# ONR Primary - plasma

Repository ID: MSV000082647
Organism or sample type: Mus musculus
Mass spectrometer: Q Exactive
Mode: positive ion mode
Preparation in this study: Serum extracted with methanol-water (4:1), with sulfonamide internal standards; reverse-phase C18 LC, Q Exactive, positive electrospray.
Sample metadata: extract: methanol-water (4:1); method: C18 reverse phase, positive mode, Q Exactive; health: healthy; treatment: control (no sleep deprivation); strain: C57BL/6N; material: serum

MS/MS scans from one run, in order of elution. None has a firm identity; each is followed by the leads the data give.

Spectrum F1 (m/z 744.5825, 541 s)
55.0547: 1%
57.0704: 25% <C4H9+>
59.0496: 8% <C3H7O+>
69.0702: 4% <C5H9+>
71.0858: 24% <C5H11+>
73.0651: 9% <C4H9O+>
81.0699: 1%
83.0855: 4% <C6H11+>
85.1013: 16% <C6H13+>
87.0441: 11% <C4H7O2+>
89.0597: 100% <C4H9O2+>
90.0628: 1%
97.1009: 7% <C7H13+>
99.1168: 3%
111.1170: 4%
117.0910: 10% <C6H13O2+>
125.1325: 1%
130.0862: 5%
131.0703: 3%
133.0859: 46%
177.1120: 11% <C8H17O4+>
221.1384: 4%
313.3098: 1%
[M+NH4]+ of C38H78O12; a weak lead is CCCCCCCCCCCCCCCCOCCOCCOCCOCCOCCOCCOCCOCCOCCOCCOCCO or something close to it. Class: Organooxygen compounds. Estimated probability 0.52.
Candidates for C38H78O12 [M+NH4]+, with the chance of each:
CCCCCCCCCCCCCCCCOCCOCCOCCOCCOCCOCCOCCOCCOCCOCCOCCO 0.26
something else 0.74

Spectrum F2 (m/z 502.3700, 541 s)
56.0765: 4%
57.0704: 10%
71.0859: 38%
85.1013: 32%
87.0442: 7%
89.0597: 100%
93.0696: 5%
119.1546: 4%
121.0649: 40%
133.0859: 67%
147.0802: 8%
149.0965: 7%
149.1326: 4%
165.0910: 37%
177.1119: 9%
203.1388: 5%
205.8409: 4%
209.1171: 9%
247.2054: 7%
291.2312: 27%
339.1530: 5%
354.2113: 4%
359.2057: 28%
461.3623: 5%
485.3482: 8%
Small ions: 149.0965 C10H13O+, 121.0649 C8H9O+, 93.0696 C7H9+, 89.0597 C4H9O2+, 87.0442 C4H7O2+, 85.1013 C6H13+, 71.0859 C5H11+, 57.0704 C4H9+. Possible markers: 89.0597 (polyethylene glycol unit). No confident formula. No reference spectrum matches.

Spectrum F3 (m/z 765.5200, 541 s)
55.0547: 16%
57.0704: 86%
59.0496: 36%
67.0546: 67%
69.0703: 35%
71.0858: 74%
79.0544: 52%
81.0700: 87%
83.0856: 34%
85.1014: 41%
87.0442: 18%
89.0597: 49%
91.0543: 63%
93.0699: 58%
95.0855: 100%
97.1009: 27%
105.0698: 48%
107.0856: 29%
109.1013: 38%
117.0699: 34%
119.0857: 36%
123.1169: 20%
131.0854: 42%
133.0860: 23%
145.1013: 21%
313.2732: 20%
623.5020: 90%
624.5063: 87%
Small ions: 145.1013 C11H13+, 131.0854 C10H11+, 123.1169 C9H15+, 119.0857 C9H11+, 117.0699 C9H9+, 109.1013 C8H13+, 107.0856 C8H11+, 105.0698 C8H9+, 97.1009 C7H13+, 95.0855 C7H11+, 93.0699 C7H9+, 91.0543 C7H7+, 89.0597 C4H9O2+, 87.0442 C4H7O2+, 85.1014 C6H13+, 83.0856 C6H11+, 81.0700 C6H9+, 79.0544 C6H7+, 71.0858 C5H11+, 69.0703 C5H9+, 67.0546 C5H7+, 59.0496 C3H7O+, 57.0704 C4H9+, 55.0547 C4H7+. Possible markers: 91.0543 (benzyl or tropylium), 89.0597 (polyethylene glycol unit). No confident formula. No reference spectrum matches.

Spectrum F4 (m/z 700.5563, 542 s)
57.0341: 1%
57.0704: 23% <C4H9+>
59.0495: 10% <C3H7O+>
69.0701: 3%
71.0858: 23% <C5H11+>
73.0288: 1%
73.0650: 10% <C4H9O+>
81.0698: 1%
83.0857: 5% <C6H11+>
85.1013: 16% <C6H13+>
87.0441: 10% <C4H7O2+>
89.0597: 100% <C4H9O2+>
90.0632: 1%
95.0857: 2%
97.1013: 7% <C7H13+>
111.0439: 1%
111.1168: 2%
117.0910: 10% <C6H13O2+>
125.1319: 1%
130.0864: 3%
131.0705: 3%
133.0859: 48%
161.1172: 2%
177.1122: 15% <C8H17O4+>
221.1385: 3%
313.3088: 3%
357.3349: 1%
[M+NH4]+ of C36H74O11; a weak lead is CCCCCCCCCCCCCCCCOCCOCCOCCOCCOCCOCCOCCOCCOCCOCCO or something close to it. Class: Organooxygen compounds. Estimated probability 0.52.
Candidates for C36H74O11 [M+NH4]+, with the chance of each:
CCCCCCCCCCCCCCCCOCCOCCOCCOCCOCCOCCOCCOCCOCCOCCO 0.40
something else 0.60

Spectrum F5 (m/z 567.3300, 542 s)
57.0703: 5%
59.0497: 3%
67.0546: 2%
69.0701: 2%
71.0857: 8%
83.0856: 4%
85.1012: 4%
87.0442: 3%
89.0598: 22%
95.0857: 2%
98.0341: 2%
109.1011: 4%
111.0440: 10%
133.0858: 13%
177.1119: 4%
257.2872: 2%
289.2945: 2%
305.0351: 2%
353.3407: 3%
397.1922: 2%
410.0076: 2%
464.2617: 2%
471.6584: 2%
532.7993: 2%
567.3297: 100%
Small ions: 111.0440 C6H7O2+, 109.1011 C8H13+, 95.0857 C7H11+, 89.0598 C4H9O2+, 87.0442 C4H7O2+, 85.1012 C6H13+, 83.0856 C6H11+, 71.0857 C5H11+, 69.0701 C5H9+, 67.0546 C5H7+, 59.0497 C3H7O+, 57.0703 C4H9+. Possible markers: 89.0598 (polyethylene glycol unit). Formula candidates: C34H47O7+ 0.27; C27H52O10P+ 0.18. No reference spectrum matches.

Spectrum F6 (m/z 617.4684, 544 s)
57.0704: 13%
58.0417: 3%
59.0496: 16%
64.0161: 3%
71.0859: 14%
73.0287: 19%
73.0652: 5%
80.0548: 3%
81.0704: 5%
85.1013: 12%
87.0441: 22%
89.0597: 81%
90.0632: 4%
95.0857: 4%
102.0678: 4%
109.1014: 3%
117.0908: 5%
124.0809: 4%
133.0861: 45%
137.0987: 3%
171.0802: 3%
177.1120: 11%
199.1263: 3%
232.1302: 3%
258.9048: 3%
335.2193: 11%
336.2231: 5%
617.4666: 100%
Small ions: 117.0908 C6H13O2+, 95.0857 C7H11+, 89.0597 C4H9O2+, 87.0441 C4H7O2+, 85.1013 C6H13+, 81.0704 C6H9+, 73.0652 C4H9O+, 73.0287 C3H5O2+, 71.0859 C5H11+, 59.0496 C3H7O+, 57.0704 C4H9+. Possible markers: 89.0597 (polyethylene glycol unit). No confident formula. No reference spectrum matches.

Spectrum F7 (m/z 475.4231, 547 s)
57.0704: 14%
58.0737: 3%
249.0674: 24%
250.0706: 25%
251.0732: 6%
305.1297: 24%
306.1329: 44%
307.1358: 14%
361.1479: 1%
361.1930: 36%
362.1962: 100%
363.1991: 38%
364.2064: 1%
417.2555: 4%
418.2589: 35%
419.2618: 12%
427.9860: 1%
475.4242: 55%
Composition C28H56N2NaO2+; not identified further. Another ion of the same compound would help confirm this. Much of the strong signal is not assigned to this ion.

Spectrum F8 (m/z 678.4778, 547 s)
57.0340: 4% <C3H5O+>
57.0703: 20% <C4H9+>
59.0496: 57% <C3H7O+>
69.0703: 3%
71.0857: 22% <C5H11+>
73.0290: 3%
73.0651: 3%
85.1013: 21% <C6H13+>
87.0441: 34% <C4H7O2+>
89.0597: 100% <C4H9O2+>
95.0856: 3%
101.0597: 9% <C5H9O2+>
107.0856: 3%
111.0438: 4% <C6H7O2+>
115.0753: 4%
117.0913: 10% <C6H13O2+>
121.0647: 14% <C8H9O+>
130.0862: 3%
131.0704: 4%
133.0859: 65%
135.0796: 4% <C9H11O+>
147.0803: 5% <C10H11O+>
159.1169: 3%
177.1122: 15% <C8H17O4+>
191.1053: 2%
247.2054: 20% <C17H27O+>
291.2314: 14% <C19H31O2+>
678.4869: 4% <precursor>
[M+NH4]+ of C35H64O11; a weak lead is CC(C)CCCCCCc1ccc(OCCOCCOCCOCCOCCOCCOCCOCCOCCOCCO)cc1 or something close to it. Class: Phenol ethers. Estimated probability 0.52.
Candidates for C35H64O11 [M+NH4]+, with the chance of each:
CCCCCCCCCc1ccc(OCCOCCOCCOCCOCCOCCOCCOCCOCCOCCO)cc1 0.29
CCCCCCC(C)(C)c1ccc(OCCOCCOCCOCCOCCOCCOCCOCCOCCOCCO)cc1 0.14
CC(C)C(C)CC(C)(C)c1ccc(OCCOCCOCCOCCOCCOCCOCCOCCOCCOCCO)cc1 0.06
CC(C)CCCCCCc1ccc(OCCOCCOCCOCCOCCOCCOCCOCCOCCOCCO)cc1 0.03
something else 0.48

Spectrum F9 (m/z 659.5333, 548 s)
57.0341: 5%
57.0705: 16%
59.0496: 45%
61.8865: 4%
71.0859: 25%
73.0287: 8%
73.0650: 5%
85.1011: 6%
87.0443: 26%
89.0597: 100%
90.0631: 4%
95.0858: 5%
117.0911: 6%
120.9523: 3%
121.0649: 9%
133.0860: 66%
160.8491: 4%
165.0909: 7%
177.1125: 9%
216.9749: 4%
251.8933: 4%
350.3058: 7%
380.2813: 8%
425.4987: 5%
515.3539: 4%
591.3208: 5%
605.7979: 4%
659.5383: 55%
Small ions: 121.0649 C8H9O+, 117.0911 C6H13O2+, 95.0858 C7H11+, 89.0597 C4H9O2+, 87.0443 C4H7O2+, 85.1011 C6H13+, 73.0287 C3H5O2+, 71.0859 C5H11+, 59.0496 C3H7O+, 57.0705 C4H9+, 57.0341 C3H5O+. Possible markers: 89.0597 (polyethylene glycol unit). No confident formula. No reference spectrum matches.

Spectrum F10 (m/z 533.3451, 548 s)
57.0704: 11% <C4H9+>
67.0546: 3% <C5H7+>
69.0702: 2% <C5H9+>
71.0858: 6% <C5H11+>
73.0287: 11% <C3H5O2+>
80.0545: 6%
83.0855: 3% <C6H11+>
85.1012: 10% <C6H13+>
87.0441: 5% <C4H7O2+>
89.0598: 52%
95.0857: 4% <C7H11+>
97.1013: 3% <C7H13+>
102.0674: 3%
121.1012: 2% <C9H13+>
133.0860: 33%
155.0991: 3%
177.1121: 14%
199.1264: 3%
221.1395: 4%
316.8011: 3%
378.1146: 3%
533.3441: 100% <precursor>
Tentative composition C29H50NaO7+. Another ion of the same compound would help confirm this. Estimated probability 0.55.

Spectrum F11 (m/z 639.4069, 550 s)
57.0340: 2% <C3H5O+>
57.0703: 9% <C4H9+ (piece *CCCC)>
59.0496: 15% <C3H7O+>
71.0858: 9% <C5H11+ (piece *CCCCC)>
73.0651: 2% <C4H9O+>
84.0928: 1%
85.1013: 6% <C6H13+ (piece *CCCCCC)>
87.0441: 7% <C4H7O2+>
89.0598: 34% <C4H9O2+ (piece *CCOCCO)>
97.1011: 2% <C7H13+>
111.0418: 2% <C4H8NaO2+>
115.0750: 1% <C6H11O2+>
117.0905: 1%
127.0366: 2% <C4H8NaO3+>
133.0859: 19%
155.0674: 2% <C6H12NaO3+>
171.0628: 2% <C6H12NaO4+>
177.1124: 2% <C8H17O4+ (piece *CCOCCOCCOCCO)>
178.1388: 1%
199.0935: 4% <C8H16NaO4+>
287.1473: 2% <C12H24NaO6+>
343.7711: 1%
553.2958: 2%
576.4059: 1%
639.4088: 100% <precursor>
Likely Nonoxynol-9, CCCCCCCCCc1ccc(OCCOCCOCCOCCOCCOCCOCCOCCOCCO)cc1 (C33H60O10, [M+Na]+). Estimated probability 0.79.
Candidates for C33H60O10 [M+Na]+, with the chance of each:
Nonoxynol-9, CCCCCCCCCc1ccc(OCCOCCOCCOCCOCCOCCOCCOCCOCCO)cc1 0.79
something else 0.21

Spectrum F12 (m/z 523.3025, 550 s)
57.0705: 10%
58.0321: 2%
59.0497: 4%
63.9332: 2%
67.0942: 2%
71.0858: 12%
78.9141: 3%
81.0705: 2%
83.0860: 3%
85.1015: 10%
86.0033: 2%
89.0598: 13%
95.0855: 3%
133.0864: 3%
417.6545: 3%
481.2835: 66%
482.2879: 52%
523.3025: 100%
Small ions: 95.0855 C7H11+, 89.0598 C4H9O2+, 85.1015 C6H13+, 71.0858 C5H11+, 59.0497 C3H7O+, 57.0705 C4H9+. Possible markers: 89.0598 (polyethylene glycol unit). No confident formula. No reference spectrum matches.

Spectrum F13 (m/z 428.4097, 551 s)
57.0703: 1%
70.0654: 8% <C4H8N+>
88.0757: 45% <C4H10NO+>
106.0862: 100% <C4H12NO2+>
107.0895: 2%
367.3569: 10% <C24H47O2+ (C2H7NO lost)>
368.3609: 1%
410.3995: 2%
428.4094: 12% <precursor>
[M+H]+ of C26H53NO3; a weak lead is N,N-bis(2-hydroxyethyl)docosanamide, CCCCCCCCCCCCCCCCCCCCCC(=O)N(CCO)CCO or something close to it. Class: Fatty Acyls. Estimated probability 0.57.
Candidates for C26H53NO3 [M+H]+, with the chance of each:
N,N-bis(2-hydroxyethyl)docosanamide, CCCCCCCCCCCCCCCCCCCCCC(=O)N(CCO)CCO 0.57
something else 0.43

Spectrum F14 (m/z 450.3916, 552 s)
57.0702: 2% <C4H9+>
59.9088: 2%
81.0702: 4% <C6H9+>
85.1009: 3% <C6H13+>
89.0598: 13%
133.0856: 4%
167.1042: 3% <C8H16NaO2+>
450.3912: 100% <precursor>
[M+Na]+ of C26H53NO3; a weak lead is N,N-bis(2-hydroxyethyl)docosanamide, CCCCCCCCCCCCCCCCCCCCCC(=O)N(CCO)CCO or something close to it. Class: Fatty Acyls. Another ion of the same compound would help confirm this. Estimated probability 0.51.

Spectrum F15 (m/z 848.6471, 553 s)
57.0704: 15% <C4H9+>
59.0496: 10% <C3H7O+>
71.0859: 31% <C5H11+>
73.0651: 4% <C4H9O+>
85.1013: 21% <C6H13+>
87.0441: 22% <C4H7O2+>
89.0598: 100%
117.0912: 5% <C6H13O2+>
121.0646: 6% <C8H9O+>
130.0861: 2%
131.0704: 7% <C6H11O3+>
133.0859: 70%
135.0801: 6% <C9H11O+>
147.0802: 12% <C10H11O+>
149.0959: 7% <C10H13O+>
163.1117: 6% <C11H15O+>
165.0908: 2%
175.0962: 4%
175.1111: 2%
177.1123: 16%
209.1178: 2%
247.2050: 2%
261.2211: 4%
273.2213: 5% <C19H29O+>
275.2372: 5% <C19H31O+>
289.2511: 4%
291.2313: 10% <C19H31O2+>
417.3729: 12% <C28H49O2+>
[M+NH4]+ of C46H86O12; a weak lead is CCCCCCCCCCCCCCCCCCc1ccc(OCCOCCOCCOCCOCCOCCOCCOCCOCCOCCOCCO)cc1 or something close to it. Estimated probability 0.54.
Candidates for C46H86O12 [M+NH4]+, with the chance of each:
CCCCCCCCCCCCCCCCCCc1ccc(OCCOCCOCCOCCOCCOCCOCCOCCOCCOCCOCCO)cc1 0.54
something else 0.46

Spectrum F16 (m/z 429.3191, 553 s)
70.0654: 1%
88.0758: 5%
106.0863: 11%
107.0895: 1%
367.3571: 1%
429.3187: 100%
Composition C22H46NaO6+; not identified further. Another ion of the same compound would help confirm this.

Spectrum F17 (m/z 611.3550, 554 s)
57.0339: 2% <C3H5O+>
57.0704: 3% <C4H9+>
59.0495: 9% <C3H7O+>
69.0703: 3% <C5H9+>
71.0858: 5% <C5H11+>
81.0704: 2% <C6H9+>
83.0858: 2% <C6H11+>
85.1010: 3% <C6H13+>
87.0440: 11% <C4H7O2+>
88.0757: 2%
89.0598: 27%
95.0854: 3% <C7H11+>
106.0864: 3%
131.0705: 2% <C6H11O3+>
133.0856: 13%
175.0968: 2% <C8H15O4+>
177.1120: 3%
220.9639: 2%
257.2493: 2%
326.6994: 2%
333.1507: 3%
611.3549: 100% <precursor>
[M+K]+ of C31H56O9; a weak lead is CCCCCCCCCc1ccc(OCCOCCOCCOCCOCCOCCOCCOCCO)cc1 or something close to it. Class: Phenol ethers. Another ion of the same compound would help confirm this. Estimated probability 0.52.

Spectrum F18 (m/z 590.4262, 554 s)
57.0704: 15% <C4H9+>
59.0496: 9% <C3H7O+>
69.0701: 2%
71.0858: 37% <C5H11+>
73.0651: 2%
85.1014: 15% <C6H13+>
87.0442: 16% <C4H7O2+>
89.0598: 100%
90.0630: 2%
93.0699: 2%
121.0647: 22% <C8H9O+>
121.1005: 2%
127.0359: 2%
130.0861: 2%
133.0859: 56%
147.0801: 7% <C10H11O+>
149.0966: 2%
163.1115: 2%
165.0915: 9% <C10H13O2+>
177.1119: 19%
209.1171: 7% <C12H17O3+>
221.1382: 2%
247.2057: 26% <C17H27O+>
291.2316: 19% <C19H31O2+>
335.2577: 4%
367.3016: 3%
389.2891: 2%
573.4016: 3%
[M+NH4]+ of C31H56O9; a weak lead is CCCCCCCCCc1ccc(OCCOCCOCCOCCOCCOCCOCCOCCO)cc1 or something close to it. Class: Phenol ethers. Estimated probability 0.53.
Candidates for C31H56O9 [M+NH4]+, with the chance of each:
CCCCCCCCCc1ccc(OCCOCCOCCOCCOCCOCCOCCOCCO)cc1 0.42
CCCCCCC(C)(C)c1ccc(OCCOCCOCCOCCOCCOCCOCCOCCO)cc1 0.07
CCC(C)CCC(CC)c1ccc(OCCOCCOCCOCCOCCOCCOCCOCCO)cc1 0.03
something else 0.48

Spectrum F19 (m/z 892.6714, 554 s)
57.0704: 17% <C4H9+>
59.0497: 10% <C3H7O+>
71.0858: 42% <C5H11+>
73.0650: 2%
85.1014: 23% <C6H13+>
87.0442: 22% <C4H7O2+>
89.0598: 100%
117.0913: 6% <C6H13O2+>
119.0488: 2%
121.0650: 8% <C8H9O+>
130.0863: 2%
131.0704: 4%
133.0859: 71%
135.0803: 8% <C9H11O+>
147.0805: 10% <C10H11O+>
149.0961: 3%
161.0965: 3%
163.1120: 6% <C11H15O+>
165.0907: 2%
177.1124: 18%
261.2205: 3%
273.2222: 6% <C19H29O+>
275.2377: 3%
289.2528: 6% <C20H33O+>
291.2317: 6% <C19H31O2+>
309.2805: 3%
417.3722: 13% <C28H49O2+>
418.3760: 2%
Ion C48H94NO13+, likely [M+NH4]+ of C48H90O13; structure open. Estimated probability 0.89.
